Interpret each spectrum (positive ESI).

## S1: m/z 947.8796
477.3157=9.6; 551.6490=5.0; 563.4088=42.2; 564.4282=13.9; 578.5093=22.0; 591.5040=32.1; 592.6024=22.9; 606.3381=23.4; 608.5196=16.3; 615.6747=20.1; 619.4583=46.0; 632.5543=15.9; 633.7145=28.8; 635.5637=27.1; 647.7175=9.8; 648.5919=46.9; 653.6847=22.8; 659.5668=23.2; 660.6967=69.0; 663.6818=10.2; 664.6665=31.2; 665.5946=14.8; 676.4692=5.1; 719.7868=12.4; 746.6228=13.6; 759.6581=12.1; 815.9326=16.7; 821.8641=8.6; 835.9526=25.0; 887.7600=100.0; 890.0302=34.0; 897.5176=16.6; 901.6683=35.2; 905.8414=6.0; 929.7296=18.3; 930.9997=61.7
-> Ion formula probably C59H115N2O6+. This ion alone may not settle the call. Elutes at 1750 s.

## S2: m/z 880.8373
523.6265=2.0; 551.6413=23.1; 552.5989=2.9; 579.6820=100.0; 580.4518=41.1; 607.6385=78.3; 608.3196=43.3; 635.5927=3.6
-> Ion formula probably C55H110NO6+. Elutes at 1750 s.

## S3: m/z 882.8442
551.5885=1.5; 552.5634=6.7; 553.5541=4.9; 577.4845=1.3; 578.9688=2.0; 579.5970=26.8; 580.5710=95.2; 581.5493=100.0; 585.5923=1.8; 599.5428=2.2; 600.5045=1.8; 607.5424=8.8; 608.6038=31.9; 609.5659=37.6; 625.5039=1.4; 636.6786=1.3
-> Ion formula probably C55H110NO6+. What was isolated is the M+2 isotope of that ion. Estimated probability 0.78. Elutes at 1752 s.

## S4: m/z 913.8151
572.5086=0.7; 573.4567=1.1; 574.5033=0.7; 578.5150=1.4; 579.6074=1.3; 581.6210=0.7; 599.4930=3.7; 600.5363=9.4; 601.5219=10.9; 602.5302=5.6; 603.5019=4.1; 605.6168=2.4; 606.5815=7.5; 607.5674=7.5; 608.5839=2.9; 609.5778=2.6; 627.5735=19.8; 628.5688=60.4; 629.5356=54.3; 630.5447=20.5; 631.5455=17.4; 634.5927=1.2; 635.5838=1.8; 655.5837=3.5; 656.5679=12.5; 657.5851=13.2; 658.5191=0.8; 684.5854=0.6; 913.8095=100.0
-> Ion formula probably C57H108NaO6+. Elutes at 1752 s.

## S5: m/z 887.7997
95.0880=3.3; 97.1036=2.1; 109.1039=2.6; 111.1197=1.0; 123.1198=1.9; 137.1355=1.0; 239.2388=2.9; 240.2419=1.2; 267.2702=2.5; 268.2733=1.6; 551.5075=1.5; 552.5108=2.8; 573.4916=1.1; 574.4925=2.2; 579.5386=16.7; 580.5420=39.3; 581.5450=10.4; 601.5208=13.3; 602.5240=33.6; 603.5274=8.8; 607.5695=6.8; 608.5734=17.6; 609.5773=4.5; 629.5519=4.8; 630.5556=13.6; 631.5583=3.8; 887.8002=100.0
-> The ion is C55H106NaO6+. What was isolated is the M+2 isotope of that ion. Elutes at 1754 s.

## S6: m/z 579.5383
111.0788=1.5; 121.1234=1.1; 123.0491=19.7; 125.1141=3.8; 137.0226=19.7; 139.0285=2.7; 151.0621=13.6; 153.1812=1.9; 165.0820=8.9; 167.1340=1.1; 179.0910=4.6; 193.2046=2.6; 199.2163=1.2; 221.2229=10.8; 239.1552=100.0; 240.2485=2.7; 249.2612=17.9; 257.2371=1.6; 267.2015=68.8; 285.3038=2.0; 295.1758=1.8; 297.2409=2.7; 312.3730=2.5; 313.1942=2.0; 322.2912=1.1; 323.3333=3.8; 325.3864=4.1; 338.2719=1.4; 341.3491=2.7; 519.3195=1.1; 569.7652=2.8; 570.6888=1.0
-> The ion is C37H71O4+. This scan alone may not settle the call. Some main peaks are unassigned, so the spectrum may be mixed. Elutes at 1755 s.

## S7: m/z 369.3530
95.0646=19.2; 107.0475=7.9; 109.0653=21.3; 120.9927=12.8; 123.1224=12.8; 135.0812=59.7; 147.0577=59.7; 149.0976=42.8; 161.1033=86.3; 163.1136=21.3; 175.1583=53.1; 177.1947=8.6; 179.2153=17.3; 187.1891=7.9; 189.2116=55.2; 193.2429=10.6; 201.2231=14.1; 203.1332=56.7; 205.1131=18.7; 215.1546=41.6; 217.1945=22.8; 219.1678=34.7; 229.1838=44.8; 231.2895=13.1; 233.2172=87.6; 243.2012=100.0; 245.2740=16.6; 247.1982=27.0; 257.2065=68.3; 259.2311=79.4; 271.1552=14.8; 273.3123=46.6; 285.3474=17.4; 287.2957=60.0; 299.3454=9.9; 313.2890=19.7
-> The ion is C27H45+. This scan alone may not settle the call. Some main peaks are unassigned, so the spectrum may be mixed. Elutes at 1756 s.

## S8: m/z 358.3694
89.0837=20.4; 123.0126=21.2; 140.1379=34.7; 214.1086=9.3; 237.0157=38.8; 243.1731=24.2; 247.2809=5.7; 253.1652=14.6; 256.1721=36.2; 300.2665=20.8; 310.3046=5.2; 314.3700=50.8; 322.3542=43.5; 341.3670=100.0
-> The ion is C22H48NO2+. Elutes at 1757 s.

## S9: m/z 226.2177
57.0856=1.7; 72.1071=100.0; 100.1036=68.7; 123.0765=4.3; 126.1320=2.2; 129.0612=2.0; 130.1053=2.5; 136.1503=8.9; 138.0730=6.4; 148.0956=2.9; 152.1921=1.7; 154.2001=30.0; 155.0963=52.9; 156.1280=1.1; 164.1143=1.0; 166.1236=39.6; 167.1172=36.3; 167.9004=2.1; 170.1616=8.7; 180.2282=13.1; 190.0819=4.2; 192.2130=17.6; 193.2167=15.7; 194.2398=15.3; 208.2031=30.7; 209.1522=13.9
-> Ion formula probably C14H28NO+. This scan alone may not settle the call. Some main peaks are unassigned, so the spectrum may be mixed. Elutes at 1758 s.

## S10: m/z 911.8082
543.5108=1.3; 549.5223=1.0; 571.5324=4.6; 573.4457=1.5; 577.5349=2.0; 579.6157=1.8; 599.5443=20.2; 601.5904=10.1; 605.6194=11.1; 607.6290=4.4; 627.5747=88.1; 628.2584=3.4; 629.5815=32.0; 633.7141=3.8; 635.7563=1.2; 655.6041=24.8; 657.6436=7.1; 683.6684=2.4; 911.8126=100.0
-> Ion C57H108NaO6+, likely [M+Na]+ of C57H108O6; structure open. Likely class: Glycerolipids. This scan alone may not settle the call. Estimated probability 0.81. Elutes at 1758 s.
Assigned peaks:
571.5324: C35H71O5+
599.5443: C40H71O3+
657.6436: C41H85O5+
911.8126: C57H108NaO6+ precursor

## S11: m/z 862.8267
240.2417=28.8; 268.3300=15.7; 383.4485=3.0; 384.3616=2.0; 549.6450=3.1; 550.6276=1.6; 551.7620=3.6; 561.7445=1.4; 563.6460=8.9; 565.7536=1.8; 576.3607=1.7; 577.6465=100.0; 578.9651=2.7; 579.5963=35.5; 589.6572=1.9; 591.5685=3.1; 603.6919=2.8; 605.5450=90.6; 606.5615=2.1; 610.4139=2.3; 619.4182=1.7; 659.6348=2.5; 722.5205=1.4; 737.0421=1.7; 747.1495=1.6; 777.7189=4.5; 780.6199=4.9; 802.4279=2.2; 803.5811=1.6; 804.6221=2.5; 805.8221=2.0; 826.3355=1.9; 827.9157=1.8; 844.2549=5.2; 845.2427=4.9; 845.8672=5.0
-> Ion formula probably C55H108NO5+. This scan alone may not settle the call. Elutes at 1760 s.

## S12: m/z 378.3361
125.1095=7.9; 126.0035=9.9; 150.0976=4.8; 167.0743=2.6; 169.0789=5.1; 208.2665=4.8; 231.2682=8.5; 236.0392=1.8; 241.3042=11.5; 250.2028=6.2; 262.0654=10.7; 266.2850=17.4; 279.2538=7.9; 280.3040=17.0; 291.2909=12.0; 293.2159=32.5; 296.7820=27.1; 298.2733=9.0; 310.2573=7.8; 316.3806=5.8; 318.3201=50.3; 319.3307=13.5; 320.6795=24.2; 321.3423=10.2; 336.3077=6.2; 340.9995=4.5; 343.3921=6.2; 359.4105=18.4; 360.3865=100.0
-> The ion is C22H45NNaO2+. This ion alone may not settle the call. Some main peaks are unassigned, so the spectrum may be mixed. Elutes at 1761 s.

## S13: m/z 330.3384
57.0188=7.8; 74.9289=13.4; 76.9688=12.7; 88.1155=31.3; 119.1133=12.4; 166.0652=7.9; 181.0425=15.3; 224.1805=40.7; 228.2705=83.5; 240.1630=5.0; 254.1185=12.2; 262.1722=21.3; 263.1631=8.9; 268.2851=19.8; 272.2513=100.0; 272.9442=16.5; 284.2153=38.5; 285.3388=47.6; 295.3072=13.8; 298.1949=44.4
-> The ion is C20H44NO2+. Some main peaks are unassigned, so the spectrum may be mixed. Elutes at 1762 s.

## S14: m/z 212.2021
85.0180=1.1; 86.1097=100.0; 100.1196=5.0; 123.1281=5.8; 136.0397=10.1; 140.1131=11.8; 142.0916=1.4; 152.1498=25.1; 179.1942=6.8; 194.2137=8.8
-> Ion formula probably C13H26NO+. Estimated probability 0.74. Elutes at 1763 s.

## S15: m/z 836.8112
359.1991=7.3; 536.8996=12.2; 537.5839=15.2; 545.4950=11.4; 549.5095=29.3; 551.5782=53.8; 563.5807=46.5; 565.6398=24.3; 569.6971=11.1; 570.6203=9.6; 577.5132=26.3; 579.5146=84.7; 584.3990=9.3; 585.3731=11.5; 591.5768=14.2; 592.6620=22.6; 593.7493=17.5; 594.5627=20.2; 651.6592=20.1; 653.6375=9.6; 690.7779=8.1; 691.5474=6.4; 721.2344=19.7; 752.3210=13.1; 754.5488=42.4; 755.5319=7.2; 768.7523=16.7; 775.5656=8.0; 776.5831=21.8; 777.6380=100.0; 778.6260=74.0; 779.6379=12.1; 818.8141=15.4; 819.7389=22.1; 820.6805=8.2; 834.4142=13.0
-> Ion formula probably C53H106NO5+. Elutes at 1763 s.

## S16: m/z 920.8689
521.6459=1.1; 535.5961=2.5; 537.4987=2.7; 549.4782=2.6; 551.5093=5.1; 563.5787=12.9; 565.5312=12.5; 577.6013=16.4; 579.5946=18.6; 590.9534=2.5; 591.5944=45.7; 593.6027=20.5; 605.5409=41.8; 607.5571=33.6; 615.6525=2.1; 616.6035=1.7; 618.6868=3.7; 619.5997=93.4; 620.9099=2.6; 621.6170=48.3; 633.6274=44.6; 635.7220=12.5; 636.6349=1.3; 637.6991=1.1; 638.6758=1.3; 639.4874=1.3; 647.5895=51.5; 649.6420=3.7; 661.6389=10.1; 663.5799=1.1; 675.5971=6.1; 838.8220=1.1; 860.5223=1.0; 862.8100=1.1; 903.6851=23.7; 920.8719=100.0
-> Ion formula probably C58H114NO6+. Elutes at 1764 s.

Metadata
Sample origin: Homo sapiens
Mass spectrometer: LTQ Orbitrap Velos
Strain: HEK293T
Material: cells
Time: 48 h
Treatment: viral protein NSP7 plasmid
Project: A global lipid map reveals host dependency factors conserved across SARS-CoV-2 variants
